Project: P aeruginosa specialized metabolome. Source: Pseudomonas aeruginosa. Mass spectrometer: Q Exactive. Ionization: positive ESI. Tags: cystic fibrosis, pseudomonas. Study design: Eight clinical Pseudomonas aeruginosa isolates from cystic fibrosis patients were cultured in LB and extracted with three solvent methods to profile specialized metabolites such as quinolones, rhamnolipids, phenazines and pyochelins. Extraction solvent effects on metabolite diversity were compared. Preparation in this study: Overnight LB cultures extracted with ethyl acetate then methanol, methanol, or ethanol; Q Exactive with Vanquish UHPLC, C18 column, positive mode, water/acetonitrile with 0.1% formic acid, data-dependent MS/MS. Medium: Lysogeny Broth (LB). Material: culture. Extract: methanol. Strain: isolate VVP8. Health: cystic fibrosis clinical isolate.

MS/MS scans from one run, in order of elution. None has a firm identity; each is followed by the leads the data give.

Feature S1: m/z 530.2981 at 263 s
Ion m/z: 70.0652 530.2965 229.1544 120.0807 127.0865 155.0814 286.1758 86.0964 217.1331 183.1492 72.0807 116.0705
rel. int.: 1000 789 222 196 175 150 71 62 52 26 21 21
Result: [M+H]+ of C27H39N5O6; a weak lead is CCC(C)C(NC(=O)C1CCCN1C(=O)CNC(=O)C1CCCN1C(=O)C(N)Cc1ccccc1)C(=O)O or something close to it. Likely class: Polypeptides.
Annotated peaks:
  70.0652: C4H8N+
  86.0964: C5H12N+
  120.0807: C8H10N+
  127.0865: C6H11N2O+
  155.0814: C7H11N2O2+
  217.1331: C13H17N2O+
  229.1544: C11H21N2O3+
  286.1758: C13H24N3O4+
  530.2965: C27H40N5O6+ (precursor)
Ranked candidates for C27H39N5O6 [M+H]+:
  CCC(C)C(NC(=O)C1CCCN1C(=O)CNC(=O)C1CCCN1C(=O)C(N)Cc1ccccc1)C(=O)O 0.40
  CC(C)CC(NC(=O)C1CCCN1C(=O)CNC(=O)C1CCCN1C(=O)C(N)Cc1ccccc1)C(=O)O (in silico) 0.04
  other 0.56

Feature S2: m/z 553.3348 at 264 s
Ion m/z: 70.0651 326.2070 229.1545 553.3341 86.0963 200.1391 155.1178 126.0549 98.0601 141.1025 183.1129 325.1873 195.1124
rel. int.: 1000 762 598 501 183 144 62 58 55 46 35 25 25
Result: [M+H]+ of C26H44N6O7; a weak lead is CCC(C)C(NC(=O)C(N)CC(N)=O)C(=O)N1CCCC1C(=O)N1CCCC1C(=O)NC(CC(C)C)C(=O)O or something close to it. Likely class: Polypeptides. A better scan would help confirm this.
Annotated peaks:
  70.0651: C4H8N+
  86.0963: C5H12N+
  98.0601: C5H8NO+
  126.0549: C6H8NO2+
  141.1025: C7H13N2O+
  155.1178: C8H15N2O+
  200.1391: C9H18N3O2+
  229.1545: C11H21N2O3+
  326.2070: C16H28N3O4+
  553.3341: C26H45N6O7+ (precursor)
Ranked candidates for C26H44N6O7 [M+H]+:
  CCC(C)C(NC(=O)C(N)CC(N)=O)C(=O)N1CCCC1C(=O)N1CCCC1C(=O)NC(CC(C)C)C(=O)O 0.30
  CCC(C)C(NC(=O)C1CCCN1C(=O)C1CCCN1C(=O)C(NC(=O)C(N)CC(N)=O)C(C)CC)C(=O)O (in silico) 0.09
  other 0.61

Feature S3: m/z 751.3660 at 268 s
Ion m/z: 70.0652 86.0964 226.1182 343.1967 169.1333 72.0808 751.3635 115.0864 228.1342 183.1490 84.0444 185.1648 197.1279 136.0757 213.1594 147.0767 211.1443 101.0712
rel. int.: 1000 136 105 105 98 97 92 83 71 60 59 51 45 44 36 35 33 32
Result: Tentative composition C38H51N6O10+. Another ion of the same compound would help confirm this.
Annotated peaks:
  70.0652: C4H8N+
  72.0808: C4H10N+
  84.0444: C4H6NO+
  86.0964: C5H12N+
  115.0864: C5H11N2O+
  136.0757: C8H10NO+
  169.1333: C9H17N2O+
  183.1490: C10H19N2O+
  185.1648: C10H21N2O+
  197.1279: C10H17N2O2+
  226.1182: C10H16N3O3+
  228.1342: C10H18N3O3+
  751.3635: C38H51N6O10+ (precursor)

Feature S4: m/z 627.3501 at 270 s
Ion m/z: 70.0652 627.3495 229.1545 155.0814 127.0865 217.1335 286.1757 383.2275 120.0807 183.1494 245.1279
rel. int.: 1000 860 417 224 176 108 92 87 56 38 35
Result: [M+H]+ of C32H46N6O7; probably Isoleucine, L-prolyl-phenylalanyl-prolylglycyl-prolyl-, CCC(C)C(NC(=O)C1CCCN1C(=O)CNC(=O)C1CCCN1C(=O)C(Cc1ccccc1)NC(=O)C1CCCN1)C(=O)O or a near isomer. Likely class: Polypeptides.
Annotated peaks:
  70.0652: C4H8N+
  120.0807: C8H10N+
  127.0865: C6H11N2O+
  155.0814: C7H11N2O2+
  217.1335: C13H17N2O+
  229.1545: C11H21N2O3+
  286.1757: C13H24N3O4+
  383.2275: C18H31N4O5+
  627.3495: C32H47N6O7+ (precursor)
Ranked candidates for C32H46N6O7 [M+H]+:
  Isoleucine, L-prolyl-phenylalanyl-prolylglycyl-prolyl-, CCC(C)C(NC(=O)C1CCCN1C(=O)CNC(=O)C1CCCN1C(=O)C(Cc1ccccc1)NC(=O)C1CCCN1)C(=O)O 0.74
  other 0.26

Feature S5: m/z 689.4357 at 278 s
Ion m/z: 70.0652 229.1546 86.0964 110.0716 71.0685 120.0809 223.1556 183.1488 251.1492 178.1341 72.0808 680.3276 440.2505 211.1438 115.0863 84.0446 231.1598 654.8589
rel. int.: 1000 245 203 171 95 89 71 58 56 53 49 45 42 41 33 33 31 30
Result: C34H57N8O7+; most likely C34H56N8O7 as [M+H]+. No structure assigned.
Annotated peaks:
  70.0652: C4H8N+
  72.0808: C4H10N+
  86.0964: C5H12N+
  110.0716: C5H8N3+
  120.0809: C8H10N+
  178.1341: C10H16N3+
  183.1488: C10H19N2O+
  211.1438: C11H19N2O2+
  223.1556: C11H19N4O+
  229.1546: C11H21N2O3+
  440.2505: C20H34N5O6+

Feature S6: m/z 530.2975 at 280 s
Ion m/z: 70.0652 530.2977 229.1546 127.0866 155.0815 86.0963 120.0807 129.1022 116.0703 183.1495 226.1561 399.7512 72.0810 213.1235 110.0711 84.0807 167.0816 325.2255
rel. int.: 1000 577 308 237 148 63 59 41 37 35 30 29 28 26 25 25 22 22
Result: [M+H]+ of C27H39N5O6; a weak lead is CCC(C)C(NC(=O)C1CCCN1C(=O)CNC(=O)C1CCCN1C(=O)C(N)Cc1ccccc1)C(=O)O or something close to it. Likely class: Polypeptides.
Annotated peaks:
  70.0652: C4H8N+
  86.0963: C5H12N+
  120.0807: C8H10N+
  127.0866: C6H11N2O+
  129.1022: C6H13N2O+
  155.0815: C7H11N2O2+
  229.1546: C11H21N2O3+
  530.2977: C27H40N5O6+ (precursor)
Ranked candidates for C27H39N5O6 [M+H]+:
  CCC(C)C(NC(=O)C1CCCN1C(=O)CNC(=O)C1CCCN1C(=O)C(N)Cc1ccccc1)C(=O)O 0.40
  CC(C)CC(NC(=O)C1CCCN1C(=O)CNC(=O)C1CCCN1C(=O)C(N)Cc1ccccc1)C(=O)O (in silico) 0.04
  other 0.56

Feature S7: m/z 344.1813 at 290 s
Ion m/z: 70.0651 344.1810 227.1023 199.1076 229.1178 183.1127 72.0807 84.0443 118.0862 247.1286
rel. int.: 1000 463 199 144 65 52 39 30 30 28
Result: [M+H]+ of C15H25N3O6; a weak lead is Pro-Glu-Val, CC(C)C(NC(=O)C(CCC(=O)O)NC(=O)C1CCCN1)C(=O)O or something close to it. Likely class: Carboxylic acids and derivatives.
Annotated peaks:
  70.0651: C4H8N+
  183.1127: C9H15N2O2+
  199.1076: C9H15N2O3+
  227.1023: C10H15N2O4+
  229.1178: C10H17N2O4+
  344.1810: C15H26N3O6+ (precursor)
Ranked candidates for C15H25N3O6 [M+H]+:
  Pro-Glu-Val, CC(C)C(NC(=O)C(CCC(=O)O)NC(=O)C1CCCN1)C(=O)O 0.45
  other 0.55

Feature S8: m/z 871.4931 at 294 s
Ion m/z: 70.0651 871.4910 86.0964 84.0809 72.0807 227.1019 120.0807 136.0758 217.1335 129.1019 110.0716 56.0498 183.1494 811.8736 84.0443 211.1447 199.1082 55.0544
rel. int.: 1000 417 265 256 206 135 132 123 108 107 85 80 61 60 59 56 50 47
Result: Tentative composition C43H67N8O11+.
Annotated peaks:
  55.0544: C4H7+
  56.0498: C3H6N+
  70.0651: C4H8N+
  72.0807: C4H10N+
  84.0443: C4H6NO+
  84.0809: C5H10N+
  86.0964: C5H12N+
  110.0716: C5H8N3+
  120.0807: C8H10N+
  129.1019: C6H13N2O+
  136.0758: C8H10NO+
  183.1494: C10H19N2O+
  199.1082: C9H15N2O3+
  211.1447: C11H19N2O2+
  217.1335: C13H17N2O+
  227.1019: C10H15N2O4+
  871.4910: C43H67N8O11+ (precursor)
